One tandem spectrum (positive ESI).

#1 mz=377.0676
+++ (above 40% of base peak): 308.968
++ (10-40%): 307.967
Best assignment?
Reads as inorganic or metal-containing ion. (p = 0.80). Observed at 605 s. Energy setting: 35.

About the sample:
Species named by the depositors: Brassica oleracea var. capitata
MS platform: LTQ-FT (Thermo Fisher Scientific)
Sample: tissue: leaf; cultivar: Kanpachi; organism: Brassica oleracea var. capitata
Project: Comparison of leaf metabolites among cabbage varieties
